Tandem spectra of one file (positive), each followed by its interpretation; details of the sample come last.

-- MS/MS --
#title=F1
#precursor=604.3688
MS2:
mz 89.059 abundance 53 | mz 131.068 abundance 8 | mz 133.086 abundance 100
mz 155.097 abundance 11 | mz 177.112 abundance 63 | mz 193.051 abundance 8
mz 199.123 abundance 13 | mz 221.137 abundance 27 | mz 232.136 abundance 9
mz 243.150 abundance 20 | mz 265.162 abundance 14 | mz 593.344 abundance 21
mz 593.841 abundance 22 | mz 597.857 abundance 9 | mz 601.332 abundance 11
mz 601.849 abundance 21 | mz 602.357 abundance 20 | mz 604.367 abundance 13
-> Tentative composition C30H54NO11+. This scan alone may not settle the call. Estimated probability 0.85. It comes off at 215 s.
Fragment ions: m/z 604.367 C30H54NO11+ (precursor); m/z 221.137 C10H21O5+; m/z 177.112 C8H17O4+; m/z 133.086 C6H13O3+; m/z 89.059 C4H9O2+

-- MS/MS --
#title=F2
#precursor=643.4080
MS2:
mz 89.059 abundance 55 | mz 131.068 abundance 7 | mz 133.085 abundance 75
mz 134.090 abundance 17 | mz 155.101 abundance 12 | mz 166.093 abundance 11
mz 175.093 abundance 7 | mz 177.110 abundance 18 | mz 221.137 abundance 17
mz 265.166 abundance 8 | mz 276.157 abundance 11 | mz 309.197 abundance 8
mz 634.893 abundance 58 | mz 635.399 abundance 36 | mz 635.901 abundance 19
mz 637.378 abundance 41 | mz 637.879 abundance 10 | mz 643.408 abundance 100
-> Tentative composition C34H59O11+. This scan alone may not settle the call. It comes off at 217 s.

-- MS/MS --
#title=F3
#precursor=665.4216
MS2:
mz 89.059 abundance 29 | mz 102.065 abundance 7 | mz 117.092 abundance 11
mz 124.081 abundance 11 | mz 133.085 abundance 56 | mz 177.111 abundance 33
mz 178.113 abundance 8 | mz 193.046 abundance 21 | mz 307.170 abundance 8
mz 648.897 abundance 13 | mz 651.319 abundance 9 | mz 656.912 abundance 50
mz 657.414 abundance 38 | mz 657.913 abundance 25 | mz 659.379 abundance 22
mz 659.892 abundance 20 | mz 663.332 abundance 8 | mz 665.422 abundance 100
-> Tentative composition C32H66KO11+. This scan alone may not settle the call. It comes off at 219 s.

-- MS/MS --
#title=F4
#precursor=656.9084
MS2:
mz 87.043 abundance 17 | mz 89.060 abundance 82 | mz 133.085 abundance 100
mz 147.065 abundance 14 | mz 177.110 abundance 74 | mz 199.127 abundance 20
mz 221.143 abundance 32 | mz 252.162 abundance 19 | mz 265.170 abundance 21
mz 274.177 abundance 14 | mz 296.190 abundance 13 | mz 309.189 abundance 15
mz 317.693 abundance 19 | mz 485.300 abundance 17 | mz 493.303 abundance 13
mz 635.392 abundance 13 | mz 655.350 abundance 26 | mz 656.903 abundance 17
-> Fragments with one fitting formula: 89.060 C4H9O2+, 87.043 C4H7O2+. Commonly read as 89.060 (polyethylene glycol unit), though other structures fit. No confident formula. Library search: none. It comes off at 219 s.

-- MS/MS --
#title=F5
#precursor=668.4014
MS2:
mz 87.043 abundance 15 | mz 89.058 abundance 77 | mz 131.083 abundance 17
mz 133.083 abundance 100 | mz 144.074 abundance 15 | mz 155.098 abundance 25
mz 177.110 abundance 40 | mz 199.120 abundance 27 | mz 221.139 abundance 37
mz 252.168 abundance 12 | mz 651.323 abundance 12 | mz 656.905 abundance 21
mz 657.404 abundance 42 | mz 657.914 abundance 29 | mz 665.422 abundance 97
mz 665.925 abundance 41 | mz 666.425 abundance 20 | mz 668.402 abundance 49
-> Fragments with one fitting formula: 87.043 C4H7O2+. No confident formula. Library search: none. It comes off at 219 s.

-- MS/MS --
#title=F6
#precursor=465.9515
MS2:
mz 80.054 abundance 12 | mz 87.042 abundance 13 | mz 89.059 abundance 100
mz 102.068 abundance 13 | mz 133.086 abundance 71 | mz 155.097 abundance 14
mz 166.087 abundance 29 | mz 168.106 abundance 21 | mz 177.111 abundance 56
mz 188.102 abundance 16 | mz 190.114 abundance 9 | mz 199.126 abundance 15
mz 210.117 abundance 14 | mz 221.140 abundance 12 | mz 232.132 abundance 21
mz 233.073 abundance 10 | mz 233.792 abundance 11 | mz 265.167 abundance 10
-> Fragments with one fitting formula: 89.059 C4H9O2+. Commonly read as 89.059 (polyethylene glycol unit), though other structures fit. No confident formula. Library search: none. It comes off at 220 s.

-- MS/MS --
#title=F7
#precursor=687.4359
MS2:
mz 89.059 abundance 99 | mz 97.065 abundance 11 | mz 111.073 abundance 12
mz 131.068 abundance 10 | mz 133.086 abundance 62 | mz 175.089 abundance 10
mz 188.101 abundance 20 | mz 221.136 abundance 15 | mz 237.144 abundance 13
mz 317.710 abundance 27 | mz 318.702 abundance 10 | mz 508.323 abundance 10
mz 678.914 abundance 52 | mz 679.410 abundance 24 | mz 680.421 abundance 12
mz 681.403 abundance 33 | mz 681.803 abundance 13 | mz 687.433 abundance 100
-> Fragments with one fitting formula: 97.065 C6H9O+, 89.059 C4H9O2+. Commonly read as 89.059 (polyethylene glycol unit), though other structures fit. No confident formula. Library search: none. It comes off at 221 s.

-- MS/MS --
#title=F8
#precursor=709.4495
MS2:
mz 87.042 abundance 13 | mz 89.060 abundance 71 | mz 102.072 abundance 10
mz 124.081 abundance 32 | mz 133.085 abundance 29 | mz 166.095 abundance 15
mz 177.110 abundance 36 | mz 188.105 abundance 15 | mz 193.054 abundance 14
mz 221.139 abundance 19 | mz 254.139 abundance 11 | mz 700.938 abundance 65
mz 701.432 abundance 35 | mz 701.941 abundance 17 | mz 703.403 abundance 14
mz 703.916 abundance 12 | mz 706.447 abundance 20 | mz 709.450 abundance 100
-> Tentative composition C34H65N2O13+. Another ion of the same compound would help confirm this. It comes off at 222 s.

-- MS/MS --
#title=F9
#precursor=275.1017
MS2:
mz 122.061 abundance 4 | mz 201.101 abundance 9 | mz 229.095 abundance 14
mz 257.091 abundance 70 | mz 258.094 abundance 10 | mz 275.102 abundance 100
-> Ion C14H15N2O4+, likely [M+H]+ of C14H14N2O4; structure open. This scan alone may not settle the call. Estimated probability 0.74. It comes off at 222 s.
Fragment ions: m/z 275.102 C14H15N2O4+ (precursor); m/z 257.091 C14H13N2O3+ (H2O lost); m/z 201.101 C12H13N2O+ (C2H2O3 lost)

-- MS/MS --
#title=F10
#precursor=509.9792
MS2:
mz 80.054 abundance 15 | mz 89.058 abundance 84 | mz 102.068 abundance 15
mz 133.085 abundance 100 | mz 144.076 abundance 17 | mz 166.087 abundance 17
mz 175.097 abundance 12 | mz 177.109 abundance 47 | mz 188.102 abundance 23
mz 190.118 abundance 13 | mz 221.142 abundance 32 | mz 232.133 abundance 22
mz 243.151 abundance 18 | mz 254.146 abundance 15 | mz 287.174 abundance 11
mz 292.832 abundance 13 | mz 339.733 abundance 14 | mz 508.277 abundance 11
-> Fragments with one fitting formula: 144.076 C5H10N3O2+. No confident formula. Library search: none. It comes off at 224 s.

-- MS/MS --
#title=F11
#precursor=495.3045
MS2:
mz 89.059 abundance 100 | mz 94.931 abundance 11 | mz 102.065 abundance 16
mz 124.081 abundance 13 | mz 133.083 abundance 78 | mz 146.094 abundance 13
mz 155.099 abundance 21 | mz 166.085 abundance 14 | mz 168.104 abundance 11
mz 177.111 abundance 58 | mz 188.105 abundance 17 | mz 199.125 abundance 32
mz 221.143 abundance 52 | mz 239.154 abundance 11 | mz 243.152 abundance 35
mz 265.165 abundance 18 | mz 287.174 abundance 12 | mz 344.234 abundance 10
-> Fragments with one fitting formula: 102.065 C3H8N3O+, 89.059 C4H9O2+. Commonly read as 89.059 (polyethylene glycol unit), though other structures fit. No confident formula. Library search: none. It comes off at 225 s.

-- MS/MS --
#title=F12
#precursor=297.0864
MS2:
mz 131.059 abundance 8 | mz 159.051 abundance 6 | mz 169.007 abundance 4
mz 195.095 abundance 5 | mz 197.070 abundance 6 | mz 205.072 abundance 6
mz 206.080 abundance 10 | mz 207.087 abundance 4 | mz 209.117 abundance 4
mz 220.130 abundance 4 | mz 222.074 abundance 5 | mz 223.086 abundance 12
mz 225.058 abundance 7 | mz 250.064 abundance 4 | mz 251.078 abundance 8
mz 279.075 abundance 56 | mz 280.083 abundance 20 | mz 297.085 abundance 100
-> Ion C16H13N2O4+, likely [M+H]+ of C16H12N2O4; structure open. Estimated probability 0.75. It comes off at 229 s.
Fragment ions: m/z 297.085 C16H13N2O4+ (precursor); m/z 280.083 C16H12N2O3+•; m/z 279.075 C16H11N2O3+ (H2O lost); m/z 223.086 C14H11N2O+ (C2H2O3 lost); m/z 197.070 C12H9N2O+

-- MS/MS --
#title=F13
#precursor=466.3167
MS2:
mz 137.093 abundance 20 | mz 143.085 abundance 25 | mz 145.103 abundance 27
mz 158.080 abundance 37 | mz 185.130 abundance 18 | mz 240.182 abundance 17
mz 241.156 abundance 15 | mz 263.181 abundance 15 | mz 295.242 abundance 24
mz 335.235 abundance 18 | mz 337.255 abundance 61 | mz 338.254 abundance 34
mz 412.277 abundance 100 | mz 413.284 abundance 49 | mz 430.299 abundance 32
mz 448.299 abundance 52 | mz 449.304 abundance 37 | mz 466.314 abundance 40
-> The ion is C26H44NO6+. Much of the strong signal is not assigned to this ion. It comes off at 229 s.

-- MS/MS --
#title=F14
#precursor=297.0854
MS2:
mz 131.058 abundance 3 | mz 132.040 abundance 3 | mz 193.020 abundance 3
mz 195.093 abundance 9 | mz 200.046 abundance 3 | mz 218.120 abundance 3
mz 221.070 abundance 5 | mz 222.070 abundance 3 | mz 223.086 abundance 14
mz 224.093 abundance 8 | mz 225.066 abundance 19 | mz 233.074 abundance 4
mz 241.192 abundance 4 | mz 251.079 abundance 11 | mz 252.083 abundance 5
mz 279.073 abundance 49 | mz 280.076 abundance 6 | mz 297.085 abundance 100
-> Tentative composition C14H14N2NaO4+. Another ion of the same compound would help confirm this. Estimated probability 0.79. It comes off at 230 s.
Fragment ions: m/z 297.085 C14H14N2NaO4+ (precursor); m/z 279.073 C14H12N2NaO3+ (H2O lost); m/z 251.079 C13H12N2NaO2+ (CH2O2 lost); m/z 225.066 C13H9N2O2+ (CH5NaO2 lost); m/z 223.086 C14H11N2O+ (H3NaO3 lost); m/z 221.070 C14H9N2O+ (H5NaO3 lost); m/z 195.093 C13H11N2+; m/z 131.058 C6H8N2Na+

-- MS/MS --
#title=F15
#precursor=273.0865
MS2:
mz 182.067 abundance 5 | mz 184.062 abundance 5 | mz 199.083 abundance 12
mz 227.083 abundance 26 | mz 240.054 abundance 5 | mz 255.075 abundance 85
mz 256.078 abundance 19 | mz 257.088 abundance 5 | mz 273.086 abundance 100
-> Ion C14H13N2O4+, likely [M+H]+ of C14H12N2O4; structure open. Estimated probability 0.86. It comes off at 231 s.
Fragment ions: m/z 273.086 C14H13N2O4+ (precursor); m/z 255.075 C14H11N2O3+ (H2O lost)

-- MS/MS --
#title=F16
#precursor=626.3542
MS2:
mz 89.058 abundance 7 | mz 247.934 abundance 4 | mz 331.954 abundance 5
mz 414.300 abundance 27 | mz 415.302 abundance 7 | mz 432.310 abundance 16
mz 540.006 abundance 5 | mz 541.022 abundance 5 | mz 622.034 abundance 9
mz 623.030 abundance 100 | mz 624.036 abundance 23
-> Tentative composition C32H52NO11+. Much of the strong signal is not assigned to this ion. It comes off at 232 s.

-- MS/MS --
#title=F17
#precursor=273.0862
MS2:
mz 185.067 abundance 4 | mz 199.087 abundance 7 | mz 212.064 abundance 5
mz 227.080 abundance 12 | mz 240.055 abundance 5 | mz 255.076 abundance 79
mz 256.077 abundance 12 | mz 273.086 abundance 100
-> Ion C14H13N2O4+, likely [M+H]+ of C14H12N2O4; structure open. Estimated probability 0.86. It comes off at 233 s.
Fragment ions: m/z 273.086 C14H13N2O4+ (precursor); m/z 255.076 C14H11N2O3+ (H2O lost); m/z 227.080 C13H11N2O2+ (CH2O2 lost); m/z 199.087 C12H11N2O+ (C2H2O3 lost)

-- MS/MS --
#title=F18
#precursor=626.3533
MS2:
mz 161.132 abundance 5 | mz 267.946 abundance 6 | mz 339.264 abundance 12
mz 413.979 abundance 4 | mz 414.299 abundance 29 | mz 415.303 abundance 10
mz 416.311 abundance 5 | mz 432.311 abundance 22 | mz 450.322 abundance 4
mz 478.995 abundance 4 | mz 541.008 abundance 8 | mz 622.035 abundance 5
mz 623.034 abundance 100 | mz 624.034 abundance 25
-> Ion C32H52NO11+, likely [M+H]+ of C32H51NO11; structure open. Much of the strong signal is not assigned to this ion. It comes off at 233 s.

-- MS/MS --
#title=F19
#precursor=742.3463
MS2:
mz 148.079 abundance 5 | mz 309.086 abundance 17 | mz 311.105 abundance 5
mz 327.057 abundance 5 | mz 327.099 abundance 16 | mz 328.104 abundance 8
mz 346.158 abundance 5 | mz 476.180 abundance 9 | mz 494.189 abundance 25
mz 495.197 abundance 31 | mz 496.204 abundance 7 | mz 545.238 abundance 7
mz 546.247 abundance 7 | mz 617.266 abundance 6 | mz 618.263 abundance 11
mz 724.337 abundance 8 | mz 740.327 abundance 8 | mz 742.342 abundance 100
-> Precursor loses H2O to 724.337. No confident formula. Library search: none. It comes off at 234 s.

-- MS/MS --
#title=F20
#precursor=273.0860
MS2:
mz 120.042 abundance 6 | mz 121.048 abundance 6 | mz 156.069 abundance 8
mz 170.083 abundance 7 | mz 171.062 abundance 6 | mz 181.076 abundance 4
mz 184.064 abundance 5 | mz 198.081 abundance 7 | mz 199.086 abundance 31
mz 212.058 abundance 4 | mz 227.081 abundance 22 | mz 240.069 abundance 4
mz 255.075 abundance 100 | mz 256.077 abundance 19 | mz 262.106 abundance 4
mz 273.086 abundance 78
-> Ion C14H13N2O4+, likely [M+H]+ of C14H12N2O4; structure open. Estimated probability 0.84. It comes off at 234 s.
Fragment ions: m/z 273.086 C14H13N2O4+ (precursor); m/z 255.075 C14H11N2O3+ (H2O lost); m/z 227.081 C13H11N2O2+ (CH2O2 lost); m/z 199.086 C12H11N2O+ (C2H2O3 lost); m/z 181.076 C12H9N2+ (C2H4O4 lost)

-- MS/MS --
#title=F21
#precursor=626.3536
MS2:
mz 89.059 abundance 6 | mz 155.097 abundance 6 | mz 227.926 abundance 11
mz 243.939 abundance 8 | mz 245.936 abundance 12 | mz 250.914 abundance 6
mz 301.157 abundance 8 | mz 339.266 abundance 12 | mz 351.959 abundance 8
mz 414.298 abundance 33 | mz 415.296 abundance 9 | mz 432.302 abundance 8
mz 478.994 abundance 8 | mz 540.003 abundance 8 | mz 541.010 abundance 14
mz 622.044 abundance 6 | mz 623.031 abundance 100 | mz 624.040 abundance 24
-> Tentative composition C32H52NO11+. Much of the strong signal is not assigned to this ion. It comes off at 234 s.

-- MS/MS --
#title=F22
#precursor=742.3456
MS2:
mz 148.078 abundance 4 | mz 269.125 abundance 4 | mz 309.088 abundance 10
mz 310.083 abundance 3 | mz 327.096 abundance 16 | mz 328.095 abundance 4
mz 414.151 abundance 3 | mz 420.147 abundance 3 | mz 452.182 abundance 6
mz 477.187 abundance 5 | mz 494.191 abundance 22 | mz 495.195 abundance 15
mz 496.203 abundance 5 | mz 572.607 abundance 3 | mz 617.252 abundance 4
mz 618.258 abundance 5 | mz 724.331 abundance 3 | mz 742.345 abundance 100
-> Precursor loses H2O to 724.331. No confident formula. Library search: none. It comes off at 234 s.

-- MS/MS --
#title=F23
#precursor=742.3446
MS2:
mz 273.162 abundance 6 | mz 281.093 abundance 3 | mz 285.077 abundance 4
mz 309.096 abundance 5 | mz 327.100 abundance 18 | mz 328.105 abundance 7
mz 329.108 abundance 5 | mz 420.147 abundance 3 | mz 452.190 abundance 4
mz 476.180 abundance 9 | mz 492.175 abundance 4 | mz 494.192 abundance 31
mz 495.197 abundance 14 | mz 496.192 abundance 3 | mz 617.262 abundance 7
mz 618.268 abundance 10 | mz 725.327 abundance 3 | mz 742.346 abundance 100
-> No confident formula. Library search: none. It comes off at 235 s.

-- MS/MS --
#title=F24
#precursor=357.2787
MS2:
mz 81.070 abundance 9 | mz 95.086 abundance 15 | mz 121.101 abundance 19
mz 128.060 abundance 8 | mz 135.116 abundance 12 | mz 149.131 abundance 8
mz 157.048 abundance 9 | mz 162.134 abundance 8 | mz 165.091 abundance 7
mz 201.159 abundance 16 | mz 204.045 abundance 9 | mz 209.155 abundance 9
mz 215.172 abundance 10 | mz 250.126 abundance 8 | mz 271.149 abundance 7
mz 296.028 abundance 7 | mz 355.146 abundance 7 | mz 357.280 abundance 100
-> Tentative composition C24H37O2+. It comes off at 239 s.

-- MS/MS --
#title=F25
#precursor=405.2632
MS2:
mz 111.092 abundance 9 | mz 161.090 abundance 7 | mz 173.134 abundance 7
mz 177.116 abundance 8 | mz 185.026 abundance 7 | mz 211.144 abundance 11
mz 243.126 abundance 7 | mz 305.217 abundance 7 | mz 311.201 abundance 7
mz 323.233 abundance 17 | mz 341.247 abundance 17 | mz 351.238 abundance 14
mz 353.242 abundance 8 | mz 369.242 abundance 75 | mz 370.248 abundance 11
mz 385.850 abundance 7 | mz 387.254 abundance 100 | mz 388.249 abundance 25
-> Ion C24H37O5+, likely [M+H]+ of C24H36O5; structure open. Estimated probability 0.81. It comes off at 240 s.
Possible structures for C24H36O5 [M+H]+ (probability): 3alpha-Hydroxy-1,7-dioxo-5beta-cholan-24-oic Acid, CC(CCC(=O)O)C1CCC2C3C(=O)CC4CC(O)CC(=O)C4(C)C3CCC12C 0.05; 3alpha,11-Dihydroxy-12-oxo-5beta-chol-9(11)-en-24-oic Acid, CC(CCC(=O)O)C1CCC2C3CCC4CC(O)CCC4(C)C3=C(O)C(=O)C12C 0.04; 2beta,3beta-Dihydroxy-6-oxo-5alpha-chol-7-en-24-oic acid, CC(CCC(=O)O)C1CCC2C3=CC(=O)C4CC(O)C(O)CC4(C)C3CCC21C 0.04; something else 0.87
Fragment ions: m/z 387.254 C24H35O4+ (H2O lost); m/z 370.248 C24H34O3+•; m/z 369.242 C24H33O3+ (2 H2O lost); m/z 341.247 C23H33O2+ (CH2O2 + H2O lost); m/z 311.201 C21H27O2+ (C3H10O3 lost)

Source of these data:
Species: Homo sapiens
Instrument: maXis impact HD
Study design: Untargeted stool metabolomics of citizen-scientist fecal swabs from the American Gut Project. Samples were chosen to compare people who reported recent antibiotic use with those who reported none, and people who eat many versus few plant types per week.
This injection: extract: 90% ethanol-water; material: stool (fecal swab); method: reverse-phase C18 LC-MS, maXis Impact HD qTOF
Title: American Gut Phase 1 - Metabolomics
